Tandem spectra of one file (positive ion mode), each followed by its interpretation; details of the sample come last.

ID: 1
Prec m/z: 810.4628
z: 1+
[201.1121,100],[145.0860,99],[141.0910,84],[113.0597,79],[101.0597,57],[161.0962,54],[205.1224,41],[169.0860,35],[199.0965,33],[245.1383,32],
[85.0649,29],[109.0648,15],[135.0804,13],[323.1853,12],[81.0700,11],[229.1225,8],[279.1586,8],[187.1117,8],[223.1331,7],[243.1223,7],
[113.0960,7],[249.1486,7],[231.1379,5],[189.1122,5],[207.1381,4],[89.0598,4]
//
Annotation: Likely formula C42H64O14 ([M+NH4]+, ion C42H68NO14+). RT = 5.9 min.
Annotated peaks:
323.1853: C18H27O5+
279.1586: C16H23O4+
249.1486: C15H21O3+
245.1383: C12H21O5+
243.1223: C12H19O5+
231.1379: C15H19O2+
229.1225: C15H17O2+
223.1331: C13H19O3+
207.1381: C13H19O2+
205.1224: C13H17O2+
201.1121: C10H17O4+
199.0965: C10H15O4+
189.1122: C9H17O4+
187.1117: C13H15O+
169.0860: C9H13O3+
161.0962: C11H13O+
145.0860: C7H13O3+
141.0910: C8H13O2+
135.0804: C9H11O+
113.0960: C7H13O+
113.0597: C6H9O2+
109.0648: C7H9O+
101.0597: C5H9O2+
89.0598: C4H9O2+
85.0649: C5H9O+
81.0700: C6H9+
Chance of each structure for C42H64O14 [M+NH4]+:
COC1CC(OC2C(C)OC(OC3C(C)OC(OC4CC5=CCC6C(=O)C(C)(C7=CC(=O)OC7C)CCC6C5(C)CC4O)CC3OC)CC2OC)OC(C)C1O 0.18
COC1CC(OC2C(C)OC(OC3C(C)OC(OC4CCC5(C)C(=CCC6=C7OC8COC9(C)OCC7(CCC65)C89)C4)C(O)C3OC)CC2OC)OC(C)C1O 0.06
COC1CC(OC2C(C)OC(OC3C(C)OC(OC4CC5=CCC6=C7OC8COC9(C)OCC7(CCC6C5(C)CC4O)C89)CC3OC)CC2OC)OC(C)C1O 0.06
COC1OC2(C)OCC3OC(=O)C4CC=C5CC(C6CC(OC)C(OC7CC(O)C(OC8CC(OC)C(O)C(C)O8)C(C)O7)C(C)O6)CCC5(C)C4CC=C1C32 0.04
not listed 0.66

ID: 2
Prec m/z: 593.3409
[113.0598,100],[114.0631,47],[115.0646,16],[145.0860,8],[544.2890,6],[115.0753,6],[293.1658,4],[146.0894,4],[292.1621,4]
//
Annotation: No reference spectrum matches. Formula: undetermined. Low-mass fragments fit 145.0860 C7H13O3+, 113.0598 C6H9O2+. RT = 5.8 min

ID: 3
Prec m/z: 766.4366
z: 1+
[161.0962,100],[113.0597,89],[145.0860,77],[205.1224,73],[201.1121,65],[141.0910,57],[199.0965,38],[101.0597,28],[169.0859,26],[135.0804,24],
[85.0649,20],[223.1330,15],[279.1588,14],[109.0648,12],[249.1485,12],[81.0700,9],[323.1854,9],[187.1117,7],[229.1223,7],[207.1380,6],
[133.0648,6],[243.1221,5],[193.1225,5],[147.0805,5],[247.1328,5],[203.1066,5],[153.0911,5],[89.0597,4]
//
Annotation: Best ion formula, uncertain: C40H64NO13+. RT = 5.9 min.
Annotated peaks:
323.1854: C18H27O5+
279.1588: C16H23O4+
249.1485: C15H21O3+
247.1328: C15H19O3+
243.1221: C12H19O5+
229.1223: C15H17O2+
223.1330: C13H19O3+
207.1380: C13H19O2+
205.1224: C13H17O2+
203.1066: C13H15O2+
201.1121: C10H17O4+
199.0965: C10H15O4+
193.1225: C12H17O2+
187.1117: C13H15O+
169.0859: C9H13O3+
161.0962: C11H13O+
153.0911: C9H13O2+
147.0805: C10H11O+
145.0860: C7H13O3+
141.0910: C8H13O2+
135.0804: C9H11O+
133.0648: C9H9O+
113.0597: C6H9O2+
109.0648: C7H9O+
101.0597: C5H9O2+
89.0597: C4H9O2+
85.0649: C5H9O+
81.0700: C6H9+

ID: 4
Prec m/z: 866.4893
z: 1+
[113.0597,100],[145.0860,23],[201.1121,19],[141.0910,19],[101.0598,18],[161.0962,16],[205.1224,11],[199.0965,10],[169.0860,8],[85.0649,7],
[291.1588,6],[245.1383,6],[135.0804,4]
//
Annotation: Tentatively C=C(C)C(=O)OCCOCCOCCOCCOCCOCCOc1ccc(C(C)(C)c2ccc(OCCOCCOCCOCCOCCOC(=O)C(=C)C)cc2)cc1 or a related isomer (C45H68O15, [M+NH4]+). Likely class: Benzene and substituted derivatives. RT = 5.9 min.
Annotated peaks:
291.1588: C17H23O4+
245.1383: C12H21O5+
205.1224: C13H17O2+
201.1121: C10H17O4+
199.0965: C10H15O4+
169.0860: C9H13O3+
161.0962: C11H13O+
145.0860: C7H13O3+
141.0910: C8H13O2+
135.0804: C9H11O+
113.0597: C6H9O2+
101.0598: C5H9O2+
85.0649: C5H9O+

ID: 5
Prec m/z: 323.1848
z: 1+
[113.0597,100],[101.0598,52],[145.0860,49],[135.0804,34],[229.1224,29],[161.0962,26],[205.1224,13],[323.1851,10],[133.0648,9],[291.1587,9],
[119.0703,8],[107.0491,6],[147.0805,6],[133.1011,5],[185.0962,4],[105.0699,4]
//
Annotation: Best ion formula, uncertain: C18H27O5+. RT = 5.8 min.
Annotated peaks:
323.1851: C18H27O5+ precursor
291.1587: C17H23O4+ (loss of CH4O)
229.1224: C15H17O2+ (loss of C3H10O3)
205.1224: C13H17O2+
161.0962: C11H13O+
147.0805: C10H11O+
145.0860: C7H13O3+
135.0804: C9H11O+
133.1011: C10H13+
133.0648: C9H9O+
119.0703: C5H11O3+
113.0597: C6H9O2+
107.0491: C7H7O+
105.0699: C8H9+
101.0598: C5H9O2+

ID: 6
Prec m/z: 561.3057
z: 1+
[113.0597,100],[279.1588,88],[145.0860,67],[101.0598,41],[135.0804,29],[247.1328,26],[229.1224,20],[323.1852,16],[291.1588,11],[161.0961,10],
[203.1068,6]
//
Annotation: Best ion formula, uncertain: C31H45O9+. RT = 5.7 min.
Annotated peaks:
323.1852: C18H27O5+
291.1588: C17H23O4+
279.1588: C16H23O4+
247.1328: C15H19O3+
229.1224: C15H17O2+
203.1068: C13H15O2+
161.0961: C11H13O+
145.0860: C7H13O3+
135.0804: C9H11O+
113.0597: C6H9O2+
101.0598: C5H9O2+
Chance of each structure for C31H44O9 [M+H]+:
CC1OC2CC(OC3CCC4(C=O)C5CCC6(C)C(C7=CC(=O)OC7)CCC6(O)C5CCC4(O)C3)OC(C)C2O1 0.17
not listed 0.83

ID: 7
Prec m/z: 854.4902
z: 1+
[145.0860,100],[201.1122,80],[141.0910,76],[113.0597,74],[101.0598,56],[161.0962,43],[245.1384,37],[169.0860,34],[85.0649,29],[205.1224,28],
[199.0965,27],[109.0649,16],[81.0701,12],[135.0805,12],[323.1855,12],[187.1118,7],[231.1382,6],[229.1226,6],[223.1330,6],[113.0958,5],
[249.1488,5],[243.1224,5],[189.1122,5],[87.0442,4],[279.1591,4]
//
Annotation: Best ion formula, uncertain: C44H72NO15+. RT = 5.9 min.
Annotated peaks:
323.1855: C18H27O5+
279.1591: C16H23O4+
249.1488: C15H21O3+
245.1384: C12H21O5+
243.1224: C12H19O5+
231.1382: C15H19O2+
229.1226: C15H17O2+
223.1330: C13H19O3+
205.1224: C13H17O2+
201.1122: C10H17O4+
199.0965: C10H15O4+
189.1122: C9H17O4+
187.1118: C13H15O+
169.0860: C9H13O3+
161.0962: C11H13O+
145.0860: C7H13O3+
141.0910: C8H13O2+
135.0805: C9H11O+
113.0958: C7H13O+
113.0597: C6H9O2+
109.0649: C7H9O+
101.0598: C5H9O2+
87.0442: C4H7O2+
85.0649: C5H9O+
81.0701: C6H9+
Chance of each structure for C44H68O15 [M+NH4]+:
COC1C(O)CC(OC2C(O)CC(OC3C(O)CC(OC4CCC5(C)C(CCC6C5CC(OC(C)=O)C5(C)C(C7=CC(=O)OC7)CCC65O)C4)OC3C)OC2C)OC1C 0.32
CCC(=O)OC12CCC(C3=CC(=O)OC3)C1(C)C(O)CC1C2CCC2CC(OC3CC(OC4CC(O)C(O)C(C)O4)C(OC4CC(O)C(O)C(C)O4)C(C)O3)CCC21C 0.08
CCC(=O)OC1CC2(O)C3CCC4CC(OC5CC(OC6CC(O)C(O)C(C)O6)C(OC6CC(O)C(O)C(C)O6)C(C)O5)CCC4(C)C3CCC2(C)C1C1=CC(=O)OC1 0.05
not listed 0.55

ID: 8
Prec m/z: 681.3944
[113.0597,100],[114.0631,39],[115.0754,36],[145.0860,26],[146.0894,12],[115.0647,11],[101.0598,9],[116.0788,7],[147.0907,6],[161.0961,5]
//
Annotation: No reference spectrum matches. Formula: undetermined. Low-mass fragments fit 145.0860 C7H13O3+, 115.0754 C6H11O2+, 113.0597 C6H9O2+, 101.0598 C5H9O2+. RT = 5.7 min

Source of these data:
Sample origin: Homo sapiens
MS platform: Q Exactive
This injection: extract: methanol-water (1:1); material: tooth powder; method: C18 reverse phase, ESI positive, Q Exactive; clinical group: no disease reported
Dataset: phase2 1000 teeth
